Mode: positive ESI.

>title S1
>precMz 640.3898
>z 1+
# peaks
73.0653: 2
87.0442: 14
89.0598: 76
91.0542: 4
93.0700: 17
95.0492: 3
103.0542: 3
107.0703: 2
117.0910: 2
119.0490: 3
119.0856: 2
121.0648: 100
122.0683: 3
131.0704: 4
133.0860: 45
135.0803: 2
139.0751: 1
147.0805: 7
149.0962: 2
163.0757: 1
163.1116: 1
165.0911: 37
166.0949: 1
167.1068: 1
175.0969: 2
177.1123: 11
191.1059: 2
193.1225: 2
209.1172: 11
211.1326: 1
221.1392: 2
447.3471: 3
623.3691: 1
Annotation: Likely OCCOCCOCCOCCOCCOCCOCCOCCOCCOCCOCCOCCOc1ccccc1 (C30H54O13, [M+NH4]+). Retention time: 3.6 min.
Possible structures for C30H54O13 [M+NH4]+ (probability): OCCOCCOCCOCCOCCOCCOCCOCCOCCOCCOCCOCCOc1ccccc1: 0.75 | something else: 0.25

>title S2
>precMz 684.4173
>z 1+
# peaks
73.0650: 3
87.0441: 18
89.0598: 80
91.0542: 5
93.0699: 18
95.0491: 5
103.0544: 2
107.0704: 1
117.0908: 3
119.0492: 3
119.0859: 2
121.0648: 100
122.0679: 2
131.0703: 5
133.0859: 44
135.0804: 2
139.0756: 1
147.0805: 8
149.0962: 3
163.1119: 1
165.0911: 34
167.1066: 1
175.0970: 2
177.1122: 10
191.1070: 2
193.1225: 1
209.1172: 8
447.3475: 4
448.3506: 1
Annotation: Tentatively OCCOCCOCCOCCOCCOCCOCCOCCOCCOCCOCCOCCOCCOc1ccccc1 (C32H58O14, [M+NH4]+). Retention time: 3.7 min.
Possible structures for C32H58O14 [M+NH4]+ (probability): OCCOCCOCCOCCOCCOCCOCCOCCOCCOCCOCCOCCOCCOc1ccccc1: 0.61 | something else: 0.39

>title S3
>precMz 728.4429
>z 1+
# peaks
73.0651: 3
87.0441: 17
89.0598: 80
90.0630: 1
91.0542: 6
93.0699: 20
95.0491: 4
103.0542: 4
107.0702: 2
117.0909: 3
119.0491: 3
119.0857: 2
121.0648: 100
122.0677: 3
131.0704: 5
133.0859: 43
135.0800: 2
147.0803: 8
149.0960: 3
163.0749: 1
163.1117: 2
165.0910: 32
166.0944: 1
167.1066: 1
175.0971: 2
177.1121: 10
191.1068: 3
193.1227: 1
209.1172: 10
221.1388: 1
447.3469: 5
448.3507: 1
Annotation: Tentatively OCCOCCOCCOCCOCCOCCOCCOCCOCCOCCOCCOCCOCCOCCOc1ccccc1 (C34H62O15, [M+NH4]+). Retention time: 3.7 min.
Possible structures for C34H62O15 [M+NH4]+ (probability): OCCOCCOCCOCCOCCOCCOCCOCCOCCOCCOCCOCCOCCOCCOc1ccccc1: 0.64 | something else: 0.36

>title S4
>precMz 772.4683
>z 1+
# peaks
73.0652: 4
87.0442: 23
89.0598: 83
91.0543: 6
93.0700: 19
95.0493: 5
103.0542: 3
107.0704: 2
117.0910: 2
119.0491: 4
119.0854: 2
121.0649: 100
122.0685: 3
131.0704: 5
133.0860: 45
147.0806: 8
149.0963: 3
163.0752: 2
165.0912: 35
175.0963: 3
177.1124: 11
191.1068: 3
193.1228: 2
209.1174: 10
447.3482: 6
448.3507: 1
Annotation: Likely OCCOCCOCCOCCOCCOCCOCCOCCOCCOCCOCCOCCOCCOCCOCCOc1ccccc1 (C36H66O16, [M+NH4]+). Retention time: 3.7 min.
Possible structures for C36H66O16 [M+NH4]+ (probability): OCCOCCOCCOCCOCCOCCOCCOCCOCCOCCOCCOCCOCCOCCOCCOc1ccccc1: 0.72 | something else: 0.28

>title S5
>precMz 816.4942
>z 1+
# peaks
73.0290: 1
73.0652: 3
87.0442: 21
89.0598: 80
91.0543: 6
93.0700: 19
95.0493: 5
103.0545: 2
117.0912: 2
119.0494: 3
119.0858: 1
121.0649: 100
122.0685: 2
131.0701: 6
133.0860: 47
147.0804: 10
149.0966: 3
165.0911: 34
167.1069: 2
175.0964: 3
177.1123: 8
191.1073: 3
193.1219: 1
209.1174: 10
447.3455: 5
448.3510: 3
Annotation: C38H74NO17+; most likely C38H70O17 as [M+NH4]+. No structure assigned. Retention time: 3.7 min.
Possible structures for C38H70O17 [M+NH4]+ (probability): OCCOCCOCCOCCOCCOCCOCCOCCOCCOCCOCCOCCOCCOCCOCCOCCOc1ccccc1 (in silico): 0.21 | something else: 0.79

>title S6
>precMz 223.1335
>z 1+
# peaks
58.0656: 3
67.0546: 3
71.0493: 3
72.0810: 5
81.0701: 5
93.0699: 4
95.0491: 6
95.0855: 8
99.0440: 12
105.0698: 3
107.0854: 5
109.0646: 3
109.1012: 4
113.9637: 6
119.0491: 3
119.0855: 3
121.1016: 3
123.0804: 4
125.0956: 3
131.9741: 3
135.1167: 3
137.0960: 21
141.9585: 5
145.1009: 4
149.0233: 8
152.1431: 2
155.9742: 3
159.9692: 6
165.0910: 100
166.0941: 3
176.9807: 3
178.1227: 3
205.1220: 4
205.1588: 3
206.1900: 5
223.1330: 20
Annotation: C13H19O3+; most likely C13H18O3 as [M+H]+. No structure assigned. Retention time: 4.0 min.
Possible structures for C13H18O3 [M+H]+ (probability): 2,5,7,8-tetramethyl-3,4-dihydrochromene-2,6-diol, Cc1c(C)c2c(c(C)c1O)CCC(C)(O)O2: 0.10 | something else: 0.90

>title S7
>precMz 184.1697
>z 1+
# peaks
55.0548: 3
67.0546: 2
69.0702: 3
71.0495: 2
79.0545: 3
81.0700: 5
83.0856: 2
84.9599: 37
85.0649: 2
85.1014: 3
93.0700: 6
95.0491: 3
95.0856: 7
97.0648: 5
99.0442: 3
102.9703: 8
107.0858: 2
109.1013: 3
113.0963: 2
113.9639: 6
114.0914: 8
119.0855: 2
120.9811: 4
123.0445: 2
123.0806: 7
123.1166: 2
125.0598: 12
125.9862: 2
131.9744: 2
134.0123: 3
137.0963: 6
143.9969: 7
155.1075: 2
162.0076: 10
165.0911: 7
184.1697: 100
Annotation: Best ion formula, uncertain: C11H22NO+. Retention time: 4.1 min.

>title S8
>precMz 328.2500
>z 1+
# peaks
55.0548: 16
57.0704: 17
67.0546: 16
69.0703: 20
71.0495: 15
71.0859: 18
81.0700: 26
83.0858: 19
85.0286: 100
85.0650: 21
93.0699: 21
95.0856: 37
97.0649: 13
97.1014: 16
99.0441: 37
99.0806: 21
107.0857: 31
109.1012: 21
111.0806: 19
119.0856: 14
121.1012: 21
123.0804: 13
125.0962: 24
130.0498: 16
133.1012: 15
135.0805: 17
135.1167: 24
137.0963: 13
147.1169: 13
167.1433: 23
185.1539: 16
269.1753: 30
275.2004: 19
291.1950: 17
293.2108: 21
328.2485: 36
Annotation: Fragments with one fitting formula: 135.1167 C10H15+, 109.1012 C8H13+, 107.0857 C8H11+, 99.0806 C6H11O+, 95.0856 C7H11+, 85.0650 C5H9O+, 85.0286 C4H5O2+, 81.0700 C6H9+. Formula candidates: C18H34NO4+ 0.44. Retention time: 4.2 min.

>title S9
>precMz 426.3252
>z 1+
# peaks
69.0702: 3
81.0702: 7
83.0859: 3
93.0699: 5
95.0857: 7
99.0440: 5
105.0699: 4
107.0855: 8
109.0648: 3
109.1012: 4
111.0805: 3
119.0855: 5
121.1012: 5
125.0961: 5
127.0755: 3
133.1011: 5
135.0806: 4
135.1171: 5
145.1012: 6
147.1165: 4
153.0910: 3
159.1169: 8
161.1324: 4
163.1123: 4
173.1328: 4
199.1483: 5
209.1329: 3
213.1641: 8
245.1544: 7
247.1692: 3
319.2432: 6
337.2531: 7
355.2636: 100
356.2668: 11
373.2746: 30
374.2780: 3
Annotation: Fragments with one fitting formula: 159.1169 C12H15+, 145.1012 C11H13+, 119.0855 C9H11+, 107.0855 C8H11+, 95.0857 C7H11+, 81.0702 C6H9+. Retention time: 4.3 min.

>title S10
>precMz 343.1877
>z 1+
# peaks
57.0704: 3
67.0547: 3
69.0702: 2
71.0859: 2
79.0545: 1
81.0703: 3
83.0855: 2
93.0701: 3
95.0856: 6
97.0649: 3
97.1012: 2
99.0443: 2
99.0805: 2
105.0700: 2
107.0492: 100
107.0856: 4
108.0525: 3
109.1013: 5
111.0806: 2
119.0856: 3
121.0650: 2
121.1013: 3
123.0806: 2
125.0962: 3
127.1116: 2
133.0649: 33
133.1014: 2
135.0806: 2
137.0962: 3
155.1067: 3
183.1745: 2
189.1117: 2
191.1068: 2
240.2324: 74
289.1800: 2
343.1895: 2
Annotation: C21H27O4+; most likely C21H26O4 as [M+H]+. No structure assigned. Retention time: 4.3 min.

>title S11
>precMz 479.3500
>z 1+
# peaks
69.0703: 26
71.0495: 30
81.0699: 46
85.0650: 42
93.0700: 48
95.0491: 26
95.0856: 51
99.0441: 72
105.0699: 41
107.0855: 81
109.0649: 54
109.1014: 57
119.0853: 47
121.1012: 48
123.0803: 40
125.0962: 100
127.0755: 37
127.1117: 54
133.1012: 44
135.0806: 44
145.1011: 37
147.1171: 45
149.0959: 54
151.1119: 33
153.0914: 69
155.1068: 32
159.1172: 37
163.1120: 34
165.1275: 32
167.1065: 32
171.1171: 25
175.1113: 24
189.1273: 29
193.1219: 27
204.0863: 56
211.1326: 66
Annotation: Fragments with one fitting formula: 147.1171 C11H15+, 119.0853 C9H11+, 109.1014 C8H13+, 107.0855 C8H11+, 95.0856 C7H11+, 93.0700 C7H9+, 85.0650 C5H9O+, 81.0699 C6H9+. Formula candidates: C25H52O6P+ 0.31; C32H47O3+ 0.18; C27H47N2O5+ 0.09. Retention time: 4.3 min.

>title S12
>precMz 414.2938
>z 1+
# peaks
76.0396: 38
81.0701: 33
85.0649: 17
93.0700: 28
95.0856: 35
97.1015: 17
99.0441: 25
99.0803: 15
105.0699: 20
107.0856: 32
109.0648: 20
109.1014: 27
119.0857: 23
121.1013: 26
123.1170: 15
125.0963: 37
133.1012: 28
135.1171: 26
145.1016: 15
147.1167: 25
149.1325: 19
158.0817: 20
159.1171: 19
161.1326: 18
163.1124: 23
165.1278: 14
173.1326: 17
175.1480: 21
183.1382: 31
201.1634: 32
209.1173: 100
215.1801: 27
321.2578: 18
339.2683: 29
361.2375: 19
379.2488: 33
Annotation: Fragments with one fitting formula: 147.1167 C11H15+, 135.1171 C10H15+, 109.1014 C8H13+, 107.0856 C8H11+, 95.0856 C7H11+, 93.0700 C7H9+, 81.0701 C6H9+, 76.0396 C2H6NO2+. Retention time: 4.4 min.

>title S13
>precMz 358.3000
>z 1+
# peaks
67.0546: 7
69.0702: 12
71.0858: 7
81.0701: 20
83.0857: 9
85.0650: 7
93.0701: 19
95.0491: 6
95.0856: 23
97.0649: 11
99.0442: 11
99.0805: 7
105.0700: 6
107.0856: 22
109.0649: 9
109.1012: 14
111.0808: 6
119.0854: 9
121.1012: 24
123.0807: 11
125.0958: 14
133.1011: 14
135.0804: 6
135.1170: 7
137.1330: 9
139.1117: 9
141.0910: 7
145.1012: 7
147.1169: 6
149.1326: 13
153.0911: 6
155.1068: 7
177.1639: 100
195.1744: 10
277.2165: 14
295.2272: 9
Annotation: Fragments with one fitting formula: 149.1326 C11H17+, 123.0807 C8H11O+, 109.1012 C8H13+, 107.0856 C8H11+, 95.0856 C7H11+, 93.0701 C7H9+, 81.0701 C6H9+, 69.0702 C5H9+. Retention time: 4.5 min.

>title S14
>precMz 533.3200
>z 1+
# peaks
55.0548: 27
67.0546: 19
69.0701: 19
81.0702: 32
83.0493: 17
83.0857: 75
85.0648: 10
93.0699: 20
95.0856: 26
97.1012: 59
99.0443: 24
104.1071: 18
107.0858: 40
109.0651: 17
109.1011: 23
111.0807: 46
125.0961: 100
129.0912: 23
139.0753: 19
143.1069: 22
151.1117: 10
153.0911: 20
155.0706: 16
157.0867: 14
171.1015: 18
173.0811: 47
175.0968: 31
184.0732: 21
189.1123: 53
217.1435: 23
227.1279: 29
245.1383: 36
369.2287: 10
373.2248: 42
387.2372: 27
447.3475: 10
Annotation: Fragments with one fitting formula: 111.0807 C7H11O+, 107.0858 C8H11+, 99.0443 C5H7O2+, 97.1012 C7H13+, 95.0856 C7H11+, 83.0857 C6H11+, 81.0702 C6H9+, 55.0548 C4H7+. Formula candidates: C29H45N2O7+ 0.10. Retention time: 4.5 min.

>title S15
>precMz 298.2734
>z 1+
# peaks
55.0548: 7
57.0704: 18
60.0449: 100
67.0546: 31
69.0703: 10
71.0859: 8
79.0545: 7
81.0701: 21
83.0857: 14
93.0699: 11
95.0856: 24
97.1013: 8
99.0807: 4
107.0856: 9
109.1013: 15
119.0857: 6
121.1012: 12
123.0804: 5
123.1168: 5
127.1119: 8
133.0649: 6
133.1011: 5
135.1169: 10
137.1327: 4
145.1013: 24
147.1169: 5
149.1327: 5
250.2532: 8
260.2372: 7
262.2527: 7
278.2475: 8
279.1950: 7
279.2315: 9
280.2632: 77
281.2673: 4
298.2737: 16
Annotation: Mass differences fit H2O to 280.2632. A weak lead: SPB 18:2;O2, C18H35NO2, [M+H]+. Retention time: 4.6 min.

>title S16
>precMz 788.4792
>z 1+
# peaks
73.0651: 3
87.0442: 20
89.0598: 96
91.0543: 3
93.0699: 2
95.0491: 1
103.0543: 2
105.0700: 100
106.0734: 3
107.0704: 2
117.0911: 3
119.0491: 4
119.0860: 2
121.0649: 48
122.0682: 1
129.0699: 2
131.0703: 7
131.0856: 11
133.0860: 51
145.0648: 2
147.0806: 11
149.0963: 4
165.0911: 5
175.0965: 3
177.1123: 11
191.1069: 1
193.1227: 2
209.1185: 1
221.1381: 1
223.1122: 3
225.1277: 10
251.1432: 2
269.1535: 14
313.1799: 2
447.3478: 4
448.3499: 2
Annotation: C40H70NO14+; most likely C40H66O14 as [M+NH4]+. No structure assigned. Retention time: 4.8 min.

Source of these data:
Organism: Homo sapiens
MS platform: Q Exactive
Method: C18 positive ESI, Q Exactive
Extract: ethanol-water (9:1)
Clinical group: healthy
Material: anal region
Data set: Amerindians UrbanizationGradient
MassIVE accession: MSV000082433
